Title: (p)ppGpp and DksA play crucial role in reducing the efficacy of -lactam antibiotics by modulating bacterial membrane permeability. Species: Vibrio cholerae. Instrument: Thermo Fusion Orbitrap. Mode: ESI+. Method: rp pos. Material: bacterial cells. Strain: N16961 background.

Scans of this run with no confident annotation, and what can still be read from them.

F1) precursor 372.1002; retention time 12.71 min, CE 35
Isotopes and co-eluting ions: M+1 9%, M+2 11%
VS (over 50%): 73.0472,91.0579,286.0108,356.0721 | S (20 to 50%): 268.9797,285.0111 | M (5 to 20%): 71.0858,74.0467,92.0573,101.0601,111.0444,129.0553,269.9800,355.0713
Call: Small ions: 129.0553 C6H9O3+, 111.0444 C6H7O2+, 101.0601 C5H9O2+, 71.0858 C5H11+.

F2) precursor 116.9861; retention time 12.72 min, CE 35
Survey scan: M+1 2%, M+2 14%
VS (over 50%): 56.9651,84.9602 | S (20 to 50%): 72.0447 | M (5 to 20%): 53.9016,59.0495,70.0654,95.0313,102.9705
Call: Likely inorganic or metal-containing ion. A better scan would help confirm this. Estimated probability 0.78.

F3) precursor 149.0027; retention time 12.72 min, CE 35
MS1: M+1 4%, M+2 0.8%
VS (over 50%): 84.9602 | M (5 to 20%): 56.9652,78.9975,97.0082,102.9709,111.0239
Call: Likely calcium adduct ion: CaC5H5N2O+. Estimated probability 0.70.

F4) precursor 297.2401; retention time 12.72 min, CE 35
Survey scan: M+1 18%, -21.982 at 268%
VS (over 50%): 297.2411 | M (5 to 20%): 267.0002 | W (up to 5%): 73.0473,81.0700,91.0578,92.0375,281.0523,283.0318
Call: Ion formula C16H34NaO3+; adduct and structure open. This ion alone may not settle the call.

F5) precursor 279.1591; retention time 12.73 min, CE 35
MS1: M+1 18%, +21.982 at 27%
VS (over 50%): 149.0240 [C8H5O3+] | M (5 to 20%): 57.0703 [C4H9+] | W (up to 5%): 219.0576
Call: Likely Dibutyl phthalate, CCCCOC(=O)c1ccccc1C(=O)OCCCC or a close isomer (C16H22O4, [M+H]+). Class: Benzene and substituted derivatives. Estimated probability 0.82.
Candidates for C16H22O4 [M+H]+, with the chance of each: Dibutyl phthalate, CCCCOC(=O)c1ccccc1C(=O)OCCCC (0.82); Diisobutyl phthalate, CC(C)COC(=O)c1ccccc1C(=O)OCC(C)C (0.06); something else (0.12)

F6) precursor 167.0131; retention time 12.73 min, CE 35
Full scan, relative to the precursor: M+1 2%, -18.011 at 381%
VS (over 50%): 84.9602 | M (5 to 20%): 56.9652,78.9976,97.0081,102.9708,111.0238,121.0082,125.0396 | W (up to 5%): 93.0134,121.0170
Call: Likely calcium adduct ion: CaC5H7N2O2+. Estimated probability 0.70.

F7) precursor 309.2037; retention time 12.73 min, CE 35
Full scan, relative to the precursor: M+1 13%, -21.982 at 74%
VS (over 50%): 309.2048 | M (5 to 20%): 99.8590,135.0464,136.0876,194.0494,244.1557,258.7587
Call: Best ion formula, uncertain: C16H30NaO4+. A better scan would help confirm this.

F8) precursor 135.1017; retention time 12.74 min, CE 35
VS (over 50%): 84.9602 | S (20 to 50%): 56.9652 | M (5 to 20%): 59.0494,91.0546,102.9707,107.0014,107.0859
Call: Best ion formula, uncertain: C6H15O3+. Much of the strong signal is not assigned to this ion. The spectrum may be mixed.

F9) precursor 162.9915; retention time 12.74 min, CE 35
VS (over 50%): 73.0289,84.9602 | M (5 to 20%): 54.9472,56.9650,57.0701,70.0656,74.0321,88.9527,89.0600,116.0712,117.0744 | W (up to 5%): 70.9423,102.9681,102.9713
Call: Not annotated. The spectrum may be mixed.

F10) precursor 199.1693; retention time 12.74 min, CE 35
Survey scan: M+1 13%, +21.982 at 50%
VS (over 50%): 69.0703 [C5H9+] | S (20 to 50%): 111.1174 [C8H15+] | M (5 to 20%): 74.0969,83.0858 [C6H11+],168.9752,174.9856,184.9697 | W (up to 5%): 55.0545 [C4H7+],79.0546 [C6H7+],104.9485,106.9641
Call: Ion C12H23O2+, likely [M+H]+ of C12H22O2; structure open. Estimated probability 0.86.

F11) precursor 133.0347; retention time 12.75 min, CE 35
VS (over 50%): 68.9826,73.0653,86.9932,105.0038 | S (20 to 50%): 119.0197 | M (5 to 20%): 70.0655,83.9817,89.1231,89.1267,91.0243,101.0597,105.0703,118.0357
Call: Likely magnesium adduct ion: MgC3H9O4+. Estimated probability 0.97. The spectrum may be mixed.

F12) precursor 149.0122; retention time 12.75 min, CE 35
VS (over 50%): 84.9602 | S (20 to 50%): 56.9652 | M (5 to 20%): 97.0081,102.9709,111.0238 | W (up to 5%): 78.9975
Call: Likely calcium adduct ion: CaC3H9O4+. Estimated probability 0.54. The spectrum may be mixed.

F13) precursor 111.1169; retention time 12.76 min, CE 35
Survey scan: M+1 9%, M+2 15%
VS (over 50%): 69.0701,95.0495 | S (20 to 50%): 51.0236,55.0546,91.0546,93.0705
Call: Ion formula C8H15+; adduct and structure open.

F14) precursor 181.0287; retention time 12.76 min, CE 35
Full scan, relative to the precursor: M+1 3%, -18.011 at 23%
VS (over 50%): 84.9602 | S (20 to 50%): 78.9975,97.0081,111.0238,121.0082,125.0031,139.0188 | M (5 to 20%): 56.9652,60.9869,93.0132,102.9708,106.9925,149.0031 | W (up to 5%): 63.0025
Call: Likely calcium adduct ion: CaC6H9N2O2+. Estimated probability 0.78.

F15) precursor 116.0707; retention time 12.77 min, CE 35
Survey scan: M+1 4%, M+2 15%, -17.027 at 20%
VS (over 50%): 70.0654 [C4H8N+],88.0760 [C4H10NO+] | S (20 to 50%): 56.0497 [C3H6N+],84.0447 [C4H6NO+],116.0711 [C5H10NO2+ (precursor)] | M (5 to 20%): 96.9214
Call: Ion C5H10NO2+, likely [M+H]+ of C5H9NO2; structure open. Estimated probability 0.72.

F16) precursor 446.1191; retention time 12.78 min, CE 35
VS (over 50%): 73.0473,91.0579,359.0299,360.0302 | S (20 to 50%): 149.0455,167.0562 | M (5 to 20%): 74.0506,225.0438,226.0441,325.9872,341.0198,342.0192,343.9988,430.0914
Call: Likely siloxane background ion. Estimated probability 0.95.

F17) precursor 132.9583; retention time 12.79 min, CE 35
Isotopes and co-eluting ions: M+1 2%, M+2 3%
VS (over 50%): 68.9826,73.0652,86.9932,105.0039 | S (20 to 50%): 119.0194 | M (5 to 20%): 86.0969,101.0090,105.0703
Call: Not annotated.

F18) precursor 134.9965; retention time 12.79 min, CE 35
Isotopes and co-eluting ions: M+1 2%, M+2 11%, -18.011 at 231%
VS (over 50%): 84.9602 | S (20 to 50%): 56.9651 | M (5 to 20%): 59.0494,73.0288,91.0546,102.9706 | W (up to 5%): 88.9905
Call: Likely calcium adduct ion: CaC2H7O4+. Estimated probability 0.78.

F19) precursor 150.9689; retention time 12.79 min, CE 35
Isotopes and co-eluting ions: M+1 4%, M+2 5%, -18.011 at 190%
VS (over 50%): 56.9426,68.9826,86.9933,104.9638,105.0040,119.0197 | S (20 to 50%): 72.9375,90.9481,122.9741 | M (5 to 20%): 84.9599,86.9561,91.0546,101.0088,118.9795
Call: Likely iron adduct ion: FeC2H7O4+. Estimated probability 0.97.

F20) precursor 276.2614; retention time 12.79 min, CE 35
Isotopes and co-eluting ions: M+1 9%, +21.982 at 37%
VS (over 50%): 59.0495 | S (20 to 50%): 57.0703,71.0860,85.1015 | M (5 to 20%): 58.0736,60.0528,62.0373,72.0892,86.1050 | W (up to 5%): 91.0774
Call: Ion C16H35O3+, likely [M+H]+ of C16H34O3; structure open. The selected precursor is its M+1 isotope peak. Estimated probability 0.92.

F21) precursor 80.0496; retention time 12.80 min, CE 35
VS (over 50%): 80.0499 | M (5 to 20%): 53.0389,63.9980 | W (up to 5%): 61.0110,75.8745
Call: Best ion formula, uncertain: C5H6N+.

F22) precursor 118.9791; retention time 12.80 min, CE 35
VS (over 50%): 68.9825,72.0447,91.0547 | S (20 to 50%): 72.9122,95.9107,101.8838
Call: Likely inorganic or metal-containing ion. Estimated probability 0.65. The spectrum may be mixed.

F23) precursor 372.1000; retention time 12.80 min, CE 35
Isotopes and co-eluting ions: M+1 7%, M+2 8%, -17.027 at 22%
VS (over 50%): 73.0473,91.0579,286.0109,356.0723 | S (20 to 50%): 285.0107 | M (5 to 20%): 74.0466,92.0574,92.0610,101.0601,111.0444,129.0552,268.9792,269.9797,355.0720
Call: Small ions: 129.0552 C6H9O3+, 111.0444 C6H7O2+, 101.0601 C5H9O2+.

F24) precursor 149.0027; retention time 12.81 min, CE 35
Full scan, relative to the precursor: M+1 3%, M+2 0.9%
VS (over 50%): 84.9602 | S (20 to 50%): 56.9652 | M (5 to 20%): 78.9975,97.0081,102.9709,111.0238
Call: Likely calcium adduct ion: CaC5H5N2O+. Estimated probability 0.70.

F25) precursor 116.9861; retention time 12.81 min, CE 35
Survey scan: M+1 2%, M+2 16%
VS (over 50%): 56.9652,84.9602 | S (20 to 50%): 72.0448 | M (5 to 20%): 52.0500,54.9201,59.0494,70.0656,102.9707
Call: Likely inorganic or metal-containing ion. Estimated probability 0.80.

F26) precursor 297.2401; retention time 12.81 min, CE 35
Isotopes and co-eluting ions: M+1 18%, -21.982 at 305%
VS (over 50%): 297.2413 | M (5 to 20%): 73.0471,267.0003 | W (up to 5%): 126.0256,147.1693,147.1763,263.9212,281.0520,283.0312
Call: Ion formula C16H34NaO3+; adduct and structure open. This ion alone may not settle the call.

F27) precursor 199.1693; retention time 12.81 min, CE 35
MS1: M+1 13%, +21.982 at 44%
VS (over 50%): 69.0703 [C5H9+] | S (20 to 50%): 111.1173 [C8H15+] | M (5 to 20%): 55.0546 [C4H7+],74.0969,83.0858 [C6H11+],104.9485,174.9854,184.9703 | W (up to 5%): 71.0494 [C4H7O+],168.9749
Call: Ion C12H23O2+, likely [M+H]+ of C12H22O2; structure open. Estimated probability 0.87.

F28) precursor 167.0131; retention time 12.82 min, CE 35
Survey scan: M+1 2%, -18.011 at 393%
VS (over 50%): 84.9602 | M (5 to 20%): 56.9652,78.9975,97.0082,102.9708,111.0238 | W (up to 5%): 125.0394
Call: Likely calcium adduct ion: CaC5H7N2O2+. Estimated probability 0.70.

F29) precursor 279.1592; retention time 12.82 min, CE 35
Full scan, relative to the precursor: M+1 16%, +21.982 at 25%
VS (over 50%): 149.0240 [C8H5O3+] | M (5 to 20%): 57.0703 [C4H9+],219.0580 | W (up to 5%): 121.0289 [C7H5O2+]
Call: Likely Dibutyl phthalate, CCCCOC(=O)c1ccccc1C(=O)OCCCC or a close isomer (C16H22O4, [M+H]+). Class: Benzene and substituted derivatives. Estimated probability 0.82.
Candidates for C16H22O4 [M+H]+, with the chance of each: Dibutyl phthalate, CCCCOC(=O)c1ccccc1C(=O)OCCCC (0.82); Diisobutyl phthalate, CC(C)COC(=O)c1ccccc1C(=O)OCC(C)C (0.06); something else (0.12)
